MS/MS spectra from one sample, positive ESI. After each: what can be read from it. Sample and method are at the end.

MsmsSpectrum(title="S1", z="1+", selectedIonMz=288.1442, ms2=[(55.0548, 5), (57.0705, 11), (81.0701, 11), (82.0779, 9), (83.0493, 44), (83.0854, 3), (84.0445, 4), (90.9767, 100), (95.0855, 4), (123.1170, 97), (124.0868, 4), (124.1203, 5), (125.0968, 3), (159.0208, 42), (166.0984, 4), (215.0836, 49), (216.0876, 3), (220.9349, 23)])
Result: Small ions: 123.1170 C9H15+, 81.0701 C6H9+, 57.0705 C4H9+. Observed at 3.2 min.

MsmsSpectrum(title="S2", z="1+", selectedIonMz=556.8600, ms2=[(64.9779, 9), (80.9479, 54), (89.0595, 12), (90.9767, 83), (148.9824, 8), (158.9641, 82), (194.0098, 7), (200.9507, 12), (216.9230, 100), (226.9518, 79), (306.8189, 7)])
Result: Likely inorganic or metal-containing ion. Observed at 4.4 min.

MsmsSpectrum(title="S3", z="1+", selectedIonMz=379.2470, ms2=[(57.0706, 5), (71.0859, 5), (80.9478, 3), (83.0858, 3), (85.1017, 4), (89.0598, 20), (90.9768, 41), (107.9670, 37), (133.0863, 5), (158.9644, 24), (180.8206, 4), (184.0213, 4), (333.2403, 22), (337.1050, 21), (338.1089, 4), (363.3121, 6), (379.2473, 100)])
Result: Neutral losses: CH2O2 to 333.2403. Small ions: 89.0598 C4H9O2+, 85.1017 C6H13+, 83.0858 C6H11+, 71.0859 C5H11+, 57.0706 C4H9+. Observed at 4.7 min.

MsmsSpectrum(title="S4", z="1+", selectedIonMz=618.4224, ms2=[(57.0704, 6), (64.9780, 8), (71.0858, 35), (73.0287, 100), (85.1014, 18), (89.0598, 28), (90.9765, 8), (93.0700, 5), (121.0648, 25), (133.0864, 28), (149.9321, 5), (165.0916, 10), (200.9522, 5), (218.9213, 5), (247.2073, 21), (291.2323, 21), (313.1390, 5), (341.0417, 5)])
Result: Main product ions: 89.0598 C4H9O2+, 73.0287 C3H5O2+, 71.0858 C5H11+. Ion formula probably C32H60NO10+. Observed at 4.7 min.
Possible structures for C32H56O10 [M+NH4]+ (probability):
  CCCCCCCCCc1ccc(OCCOCCOCCOCCOCCOCCOCCOCCOC=O)cc1 (in silico) (10%)
  CCCCCCCCCc1ccc(OCCOCCOCCOCCOCCOCCOCCOCCC(=O)O)cc1 (4%)
  not listed (86%)

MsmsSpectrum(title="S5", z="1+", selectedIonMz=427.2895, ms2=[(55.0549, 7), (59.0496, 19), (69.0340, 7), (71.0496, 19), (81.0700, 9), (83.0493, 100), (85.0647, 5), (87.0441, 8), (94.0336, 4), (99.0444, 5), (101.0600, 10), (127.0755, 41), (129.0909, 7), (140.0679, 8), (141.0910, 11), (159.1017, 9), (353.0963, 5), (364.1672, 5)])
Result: C20H43O9+; most likely C20H42O9 as [M+H]+. No structure assigned. Observed at 2.4 min.
Possible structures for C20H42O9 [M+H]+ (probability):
  CC(O)COCC(COCC(C)O)(COCC(C)O)COCC(C)OCC(C)O (44%)
  CC(O)COCC(CO)(COCC(C)OCC(C)O)COCC(C)OCC(C)O (18%)
  not listed (38%)

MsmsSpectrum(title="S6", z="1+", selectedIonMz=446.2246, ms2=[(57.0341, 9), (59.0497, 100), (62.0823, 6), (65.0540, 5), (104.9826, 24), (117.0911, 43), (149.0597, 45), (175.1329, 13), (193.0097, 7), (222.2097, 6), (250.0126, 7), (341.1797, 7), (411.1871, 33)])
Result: Neutral losses: H2O + NH3 to 411.1871. Small ions: 59.0497 C3H7O+, 57.0341 C3H5O+. Observed at 2.9 min.

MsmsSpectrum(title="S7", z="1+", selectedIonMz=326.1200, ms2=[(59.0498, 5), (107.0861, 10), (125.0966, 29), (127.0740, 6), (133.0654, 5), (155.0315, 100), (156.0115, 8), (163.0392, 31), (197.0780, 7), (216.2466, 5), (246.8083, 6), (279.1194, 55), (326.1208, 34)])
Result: Fragment formulas: 163.0392 C9H7O3+, 155.0315 C5H8NaO4+, 125.0966 C8H13O+, 107.0861 C8H11+. C13H21NNaO7+; most likely C13H21NO7 as [M+Na]+. No structure assigned. Observed at 2.9 min.

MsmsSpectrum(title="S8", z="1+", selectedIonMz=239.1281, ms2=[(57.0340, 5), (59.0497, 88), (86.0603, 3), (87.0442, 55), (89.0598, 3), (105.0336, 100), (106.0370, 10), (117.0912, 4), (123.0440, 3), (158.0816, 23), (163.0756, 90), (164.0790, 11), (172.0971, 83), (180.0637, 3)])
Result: Fragments: 163.0756 C10H11O2+, 105.0336 C7H5O+. C13H19O4+; most likely C13H18O4 as [M+H]+. No structure assigned. Class: Benzene and substituted derivatives. Observed at 2.9 min.

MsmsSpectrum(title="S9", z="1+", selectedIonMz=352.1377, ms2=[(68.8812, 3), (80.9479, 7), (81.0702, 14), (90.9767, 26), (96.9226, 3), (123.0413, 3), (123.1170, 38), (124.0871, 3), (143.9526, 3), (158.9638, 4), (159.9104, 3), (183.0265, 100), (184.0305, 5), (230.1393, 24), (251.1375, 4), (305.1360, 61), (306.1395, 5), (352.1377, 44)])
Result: Small ions: 123.1170 C9H15+, 81.0702 C6H9+. Tentative formulas, best first: C15H23NNaO7+ (67% of fragment height). Observed at 3.0 min.

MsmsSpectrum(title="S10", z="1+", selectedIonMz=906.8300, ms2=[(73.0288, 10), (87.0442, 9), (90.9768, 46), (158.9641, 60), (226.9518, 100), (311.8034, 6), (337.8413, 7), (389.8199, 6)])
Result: Small ions: 87.0442 C4H7O2+, 73.0288 C3H5O2+. Observed at 4.9 min.

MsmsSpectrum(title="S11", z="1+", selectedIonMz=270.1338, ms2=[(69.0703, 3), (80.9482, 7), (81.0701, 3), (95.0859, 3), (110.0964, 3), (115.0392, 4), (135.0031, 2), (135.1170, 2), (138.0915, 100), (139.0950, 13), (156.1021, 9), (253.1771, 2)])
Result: Neutral losses: C5H8O4 to 138.0915. Ion formula probably C13H20NO5+. Observed at 2.3 min.

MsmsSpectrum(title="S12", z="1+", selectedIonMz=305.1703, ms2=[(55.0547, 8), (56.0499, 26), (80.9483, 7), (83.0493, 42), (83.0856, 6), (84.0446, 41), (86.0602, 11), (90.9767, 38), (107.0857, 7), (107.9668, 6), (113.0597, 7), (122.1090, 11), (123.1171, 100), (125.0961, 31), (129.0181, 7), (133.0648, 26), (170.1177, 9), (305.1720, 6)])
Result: Ion formula probably C16H26NaO4+. Another ion of the same compound would help confirm this. Observed at 3.2 min.

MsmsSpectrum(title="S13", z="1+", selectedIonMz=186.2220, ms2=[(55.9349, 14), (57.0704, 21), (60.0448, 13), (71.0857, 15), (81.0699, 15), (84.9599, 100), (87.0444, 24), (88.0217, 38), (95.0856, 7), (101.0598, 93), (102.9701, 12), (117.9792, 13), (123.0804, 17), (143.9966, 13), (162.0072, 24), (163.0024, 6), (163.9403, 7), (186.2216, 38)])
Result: Assigned ions: 71.0857 C5H11+, 57.0704 C4H9+. Ion formula probably C12H28N+. Much of the strong signal is not assigned to this ion. Observed at 3.3 min.

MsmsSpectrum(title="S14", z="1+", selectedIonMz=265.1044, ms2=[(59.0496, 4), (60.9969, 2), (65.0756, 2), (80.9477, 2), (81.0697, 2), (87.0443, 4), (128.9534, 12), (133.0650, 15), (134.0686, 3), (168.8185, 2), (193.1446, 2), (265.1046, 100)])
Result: Small ions: 87.0443 C4H7O2+, 81.0697 C6H9+, 59.0496 C3H7O+. Observed at 3.2 min.

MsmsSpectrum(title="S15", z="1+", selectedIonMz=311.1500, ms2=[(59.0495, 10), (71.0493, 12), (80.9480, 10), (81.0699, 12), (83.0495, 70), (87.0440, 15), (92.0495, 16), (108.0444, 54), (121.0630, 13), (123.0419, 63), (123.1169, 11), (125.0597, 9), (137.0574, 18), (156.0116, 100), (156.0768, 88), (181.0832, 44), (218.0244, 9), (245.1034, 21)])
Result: Possibly a dimer of the ion at 156.0768. Small ions: 123.1169 C9H15+, 92.0495 C6H6N+, 87.0440 C4H7O2+, 81.0699 C6H9+, 59.0495 C3H7O+. Observed at 2.7 min.

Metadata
Mass spectrometer: Q Exactive
Sample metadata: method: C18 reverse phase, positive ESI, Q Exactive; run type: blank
